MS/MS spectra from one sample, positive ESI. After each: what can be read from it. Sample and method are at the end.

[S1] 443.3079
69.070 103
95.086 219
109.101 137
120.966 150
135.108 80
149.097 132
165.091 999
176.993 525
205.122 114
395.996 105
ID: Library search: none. Formula: undetermined. Low-mass fragments fit 109.101 C8H13+, 95.086 C7H11+, 69.070 C5H9+. RT = 430 s

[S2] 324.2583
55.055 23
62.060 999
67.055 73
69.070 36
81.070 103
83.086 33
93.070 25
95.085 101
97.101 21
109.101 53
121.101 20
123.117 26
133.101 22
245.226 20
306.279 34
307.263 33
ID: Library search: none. Formula: undetermined. Low-mass fragments fit 109.101 C8H13+, 95.085 C7H11+, 81.070 C6H9+, 67.055 C5H7+, 62.060 C2H8NO+. RT = 420 s

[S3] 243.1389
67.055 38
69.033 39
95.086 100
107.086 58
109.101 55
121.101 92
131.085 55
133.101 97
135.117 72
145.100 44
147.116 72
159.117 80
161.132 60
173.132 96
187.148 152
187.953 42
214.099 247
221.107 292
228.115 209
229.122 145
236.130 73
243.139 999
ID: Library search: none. Formula: undetermined. Low-mass fragments fit 173.132 C13H17+, 159.117 C12H15+, 147.116 C11H15+, 135.117 C10H15+, 133.101 C10H13+, 131.085 C10H11+, 121.101 C9H13+, 109.101 C8H13+, 107.086 C8H11+, 95.086 C7H11+, 67.055 C5H7+. RT = 434 s

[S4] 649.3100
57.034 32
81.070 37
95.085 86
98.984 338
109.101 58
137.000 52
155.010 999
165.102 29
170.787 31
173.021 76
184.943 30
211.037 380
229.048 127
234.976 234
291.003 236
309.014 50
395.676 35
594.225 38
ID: Best ion formula, uncertain: C27H55O13P2+. (p = 0.61). RT = 372 s.
Peak assignments: 309.014 = C6H15O10P2+ | 291.003 = C6H13O9P2+ | 234.976 = C3H9O8P2+ | 229.048 = C6H14O7P+ | 211.037 = C6H12O6P+ | 173.021 = C3H10O6P+ | 155.010 = C3H8O5P+ | 137.000 = C3H6O4P+ | 109.101 = C8H13+ | 98.984 = H4O4P+ | 95.085 = C7H11+

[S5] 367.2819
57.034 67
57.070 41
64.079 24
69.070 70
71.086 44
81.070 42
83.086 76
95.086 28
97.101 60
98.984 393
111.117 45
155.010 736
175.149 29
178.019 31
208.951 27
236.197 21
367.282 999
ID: Composition C20H40NaO4+; not identified further. Another ion of the same compound would help confirm this. RT = 380 s

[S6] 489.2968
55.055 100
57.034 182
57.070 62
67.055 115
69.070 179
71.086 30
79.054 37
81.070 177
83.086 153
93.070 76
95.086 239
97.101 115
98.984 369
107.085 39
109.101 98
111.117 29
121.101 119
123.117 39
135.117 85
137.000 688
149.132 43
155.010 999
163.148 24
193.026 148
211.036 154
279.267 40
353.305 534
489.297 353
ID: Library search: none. Candidate ion formulas, none certain: C25H46O7P+ (100% of fragment height). Low-mass fragments fit 135.117 C10H15+, 121.101 C9H13+, 109.101 C8H13+, 97.101 C7H13+, 95.086 C7H11+, 93.070 C7H9+, 83.086 C6H11+, 81.070 C6H9+, 69.070 C5H9+, 67.055 C5H7+, 57.070 C4H9+, 57.034 C3H5O+, 55.055 C4H7+. RT = 420 s

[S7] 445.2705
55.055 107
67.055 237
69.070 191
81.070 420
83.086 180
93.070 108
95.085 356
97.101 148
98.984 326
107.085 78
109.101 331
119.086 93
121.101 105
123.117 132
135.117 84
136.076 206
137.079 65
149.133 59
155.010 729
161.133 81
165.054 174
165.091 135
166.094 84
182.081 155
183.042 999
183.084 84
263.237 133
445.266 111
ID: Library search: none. Candidate ion formulas, none certain: C23H42O6P+ (91% of fragment height). If right, neutral C23H41O6P, [M+H]+. Assuming C23H42O6P+: assigned ions: 263.237 C18H31O+, 183.042 C5H12O5P+, 165.091 C10H13O2+, 165.054 C9H9O3+, 161.133 C12H17+, 155.010 C3H8O5P+, 149.133 C11H17+, 135.117 C10H15+, 123.117 C9H15+, 121.101 C9H13+, 119.086 C9H11+, 109.101 C8H13+, 107.085 C8H11+, 98.984 H4O4P+, 97.101 C7H13+, 95.085 C7H11+, 93.070 C7H9+, 83.086 C6H11+, 81.070 C6H9+, 69.070 C5H9+, 67.055 C5H7+, 55.055 C4H7+. RT = 428 s

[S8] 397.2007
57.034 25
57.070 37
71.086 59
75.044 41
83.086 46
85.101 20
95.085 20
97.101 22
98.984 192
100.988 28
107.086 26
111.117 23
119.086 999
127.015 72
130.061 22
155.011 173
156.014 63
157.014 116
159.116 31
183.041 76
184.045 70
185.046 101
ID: Composition C24H29O5+; not identified further. A better scan would help confirm this. (p = 0.94). RT = 399 s.
Peak assignments: 119.086 = C9H11+ | 83.086 = C6H11+ | 75.044 = C3H7O2+ | 71.086 = C5H11+
Ranked candidates for C24H30O6 [M+H-H2O]+: Dimethyldibenzylidene sorbitol, Cc1ccc(C2OC3COC(c4ccc(C)c(C)c4)OC3C(C(O)CO)O2)cc1C (17%) | Cc1ccc(C)c(C2OC3COC(c4cc(C)ccc4C)OC3C(C(O)CO)O2)c1 (6%) | not listed (77%)

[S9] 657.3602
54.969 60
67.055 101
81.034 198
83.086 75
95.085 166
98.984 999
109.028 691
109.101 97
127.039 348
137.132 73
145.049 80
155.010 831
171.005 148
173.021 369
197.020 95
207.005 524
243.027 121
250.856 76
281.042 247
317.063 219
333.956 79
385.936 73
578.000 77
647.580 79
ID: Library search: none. Candidate ion formulas, none certain: C30H58O13P+ (88% of fragment height); C35H54NaO10+ (88% of fragment height). Low-mass fragments fit 137.132 C10H17+, 127.039 C6H7O3+, 109.101 C8H13+, 109.028 C6H5O2+, 95.085 C7H11+, 83.086 C6H11+, 81.034 C5H5O+, 67.055 C5H7+. RT = 402 s

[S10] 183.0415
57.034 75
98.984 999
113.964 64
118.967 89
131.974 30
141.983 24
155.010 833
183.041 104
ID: Ion C5H12O5P+, likely [M+H]+ of C5H11O5P; structure open. (p = 0.83). RT = 425 s.
Peak assignments: 183.041 = C5H12O5P+ precursor | 155.010 = C3H8O5P+ | 98.984 = H4O4P+ | 57.034 = C3H5O+
Ranked candidates for C5H11O5P [M+H]+: ethyl oxiran-2-ylmethyl hydrogen phosphate, CCOP(=O)(O)OCC1CO1 (20%) | CCOP1(=O)OCC(CO)O1 (in silico) (9%) | CCOP1(=O)OCC(O)CO1 (in silico) (3%) | not listed (68%)

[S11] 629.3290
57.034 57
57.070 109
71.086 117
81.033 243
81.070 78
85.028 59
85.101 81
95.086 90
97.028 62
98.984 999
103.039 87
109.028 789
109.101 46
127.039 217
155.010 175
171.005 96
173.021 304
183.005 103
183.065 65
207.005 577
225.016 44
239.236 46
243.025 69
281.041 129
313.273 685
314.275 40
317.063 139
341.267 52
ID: Best ion formula, uncertain: C33H50NaO10+. Another ion of the same compound would help confirm this. (p = 0.57). RT = 367 s.
Peak assignments: 341.267 = C18H38NaO4+ | 317.063 = C14H14NaO7+ | 313.273 = C19H37O3+ | 281.041 = C14H10NaO5+ | 239.236 = C16H31O+ | 225.016 = C11H6NaO4+ | 183.065 = C9H11O4+ | 173.021 = C8H6NaO3+ | 127.039 = C6H7O3+ | 109.101 = C8H13+ | 109.028 = C6H5O2+ | 103.039 = C4H7O3+ | 97.028 = C5H5O2+ | 95.086 = C7H11+ | 85.101 = C6H13+ | 85.028 = C4H5O2+ | 81.070 = C6H9+ | 81.033 = C5H5O+ | 71.086 = C5H11+ | 57.070 = C4H9+ | 57.034 = C3H5O+

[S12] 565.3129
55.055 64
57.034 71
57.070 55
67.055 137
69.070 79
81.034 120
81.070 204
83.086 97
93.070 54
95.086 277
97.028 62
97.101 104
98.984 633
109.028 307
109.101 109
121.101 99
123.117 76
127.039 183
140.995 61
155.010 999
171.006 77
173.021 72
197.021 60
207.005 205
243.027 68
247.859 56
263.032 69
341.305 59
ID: Best ion formula, uncertain: C27H50O10P+. (p = 0.74). RT = 402 s.
Peak assignments: 341.305 = C21H41O3+ | 263.032 = C9H12O7P+ | 207.005 = C6H8O6P+ | 197.021 = C5H10O6P+ | 173.021 = C3H10O6P+ | 171.006 = C3H8O6P+ | 155.010 = C3H8O5P+ | 140.995 = C2H6O5P+ | 127.039 = C6H7O3+ | 123.117 = C9H15+ | 121.101 = C9H13+ | 109.101 = C8H13+ | 109.028 = C6H5O2+ | 98.984 = H4O4P+ | 97.101 = C7H13+ | 97.028 = C5H5O2+ | 95.086 = C7H11+ | 93.070 = C7H9+ | 83.086 = C6H11+ | 81.070 = C6H9+ | 81.034 = C5H5O+ | 69.070 = C5H9+ | 67.055 = C5H7+ | 57.070 = C4H9+ | 57.034 = C3H5O+ | 55.055 = C4H7+

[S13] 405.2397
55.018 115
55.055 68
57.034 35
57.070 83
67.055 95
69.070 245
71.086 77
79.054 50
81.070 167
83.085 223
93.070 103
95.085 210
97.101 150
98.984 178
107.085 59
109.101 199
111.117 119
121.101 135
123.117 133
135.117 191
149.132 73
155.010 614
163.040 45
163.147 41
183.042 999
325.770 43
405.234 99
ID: Best ion formula, uncertain: C22H38KO4+. Another ion of the same compound would help confirm this. (p = 0.57). RT = 385 s.
Peak assignments: 183.042 = C7H12KO3+ | 163.147 = C12H19+ | 155.010 = C5H8KO3+ | 149.132 = C11H17+ | 135.117 = C10H15+ | 123.117 = C9H15+ | 121.101 = C9H13+ | 111.117 = C8H15+ | 109.101 = C8H13+ | 107.085 = C8H11+ | 98.984 = C2H4KO2+ | 97.101 = C7H13+ | 95.085 = C7H11+ | 93.070 = C7H9+ | 83.085 = C6H11+ | 81.070 = C6H9+ | 79.054 = C6H7+ | 71.086 = C5H11+ | 69.070 = C5H9+ | 67.055 = C5H7+ | 57.070 = C4H9+ | 55.055 = C4H7+ | 55.018 = C3H3O+

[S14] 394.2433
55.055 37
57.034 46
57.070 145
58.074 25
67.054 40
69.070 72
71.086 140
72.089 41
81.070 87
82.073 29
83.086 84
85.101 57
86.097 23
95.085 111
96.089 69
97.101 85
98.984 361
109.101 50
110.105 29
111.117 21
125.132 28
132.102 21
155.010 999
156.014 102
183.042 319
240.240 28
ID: Composition C19H38O6P+; not identified further. What was isolated is the M+1 isotope of that ion. (p = 0.93). RT = 401 s

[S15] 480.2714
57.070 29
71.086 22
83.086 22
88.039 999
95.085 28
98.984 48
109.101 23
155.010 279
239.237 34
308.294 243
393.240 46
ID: Best ion formula, uncertain: C22H43NO8P+. (p = 0.59). RT = 367 s.
Peak assignments: 393.240 = C19H38O6P+ | 308.294 = C20H38NO+ | 155.010 = C3H8O5P+ | 98.984 = H4O4P+ | 88.039 = C3H6NO2+

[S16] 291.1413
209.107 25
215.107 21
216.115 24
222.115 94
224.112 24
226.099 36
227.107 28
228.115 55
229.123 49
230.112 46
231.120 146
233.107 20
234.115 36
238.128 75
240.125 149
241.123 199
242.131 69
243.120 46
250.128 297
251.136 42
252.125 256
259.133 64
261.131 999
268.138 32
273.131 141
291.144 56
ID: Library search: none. Candidate ion formulas, none certain: C17H23O2S+ (46% of fragment height). Assuming C17H23O2S+: main product ions: 273.131 C17H21OS+, 261.131 C16H21OS+, 243.120 C16H19S+, 241.123 C16H17O2+, 231.120 C15H19S+, 229.123 C15H17O2+. Precursor loses H2O to 273.131, CH2O to 261.131, C2H4O2 to 231.120. RT = 368 s

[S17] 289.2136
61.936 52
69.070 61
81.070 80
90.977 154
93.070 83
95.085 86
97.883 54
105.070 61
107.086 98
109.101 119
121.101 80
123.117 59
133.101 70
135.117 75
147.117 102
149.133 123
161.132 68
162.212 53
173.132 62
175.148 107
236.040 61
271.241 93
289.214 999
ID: Composition C17H30NaO2+; not identified further. Another ion of the same compound would help confirm this. (p = 0.95). RT = 406 s.
Peak assignments: 289.214 = C17H30NaO2+ precursor | 175.148 = C13H19+ | 161.132 = C12H17+ | 149.133 = C11H17+ | 147.117 = C11H15+ | 135.117 = C10H15+ | 133.101 = C10H13+ | 123.117 = C9H15+ | 121.101 = C9H13+ | 109.101 = C8H13+ | 107.086 = C8H11+ | 105.070 = C8H9+ | 95.085 = C7H11+ | 93.070 = C7H9+ | 81.070 = C6H9+ | 69.070 = C5H9+

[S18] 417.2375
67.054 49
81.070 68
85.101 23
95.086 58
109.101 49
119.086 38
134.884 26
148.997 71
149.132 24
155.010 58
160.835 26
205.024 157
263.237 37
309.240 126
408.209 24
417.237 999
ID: Ion C19H39NaO6P+, likely [M+Na]+ of C19H39O6P; structure open. (p = 0.76). RT = 406 s.
Peak assignments: 417.237 = C19H39NaO6P+ precursor | 309.240 = C17H34NaO3+ | 263.237 = C18H31O+ | 205.024 = C5H11NaO5P+ | 149.132 = C11H17+ | 148.997 = C2H7NaO4P+ | 119.086 = C9H11+ | 109.101 = C8H13+ | 95.086 = C7H11+ | 85.101 = C6H13+ | 81.070 = C6H9+ | 67.054 = C5H7+

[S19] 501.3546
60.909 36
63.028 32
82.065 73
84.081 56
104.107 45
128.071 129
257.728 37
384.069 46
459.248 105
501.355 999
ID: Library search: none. Formula: undetermined. Low-mass fragments fit 128.071 C6H10NO2+, 104.107 C5H14NO+, 84.081 C5H10N+, 82.065 C5H8N+. Commonly read as 104.107 (choline), 84.081 (lysine or pipecolate immonium), though other structures fit. RT = 388 s

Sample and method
Source given for the study: environmental samples
Instrument: Q Exactive
Preparation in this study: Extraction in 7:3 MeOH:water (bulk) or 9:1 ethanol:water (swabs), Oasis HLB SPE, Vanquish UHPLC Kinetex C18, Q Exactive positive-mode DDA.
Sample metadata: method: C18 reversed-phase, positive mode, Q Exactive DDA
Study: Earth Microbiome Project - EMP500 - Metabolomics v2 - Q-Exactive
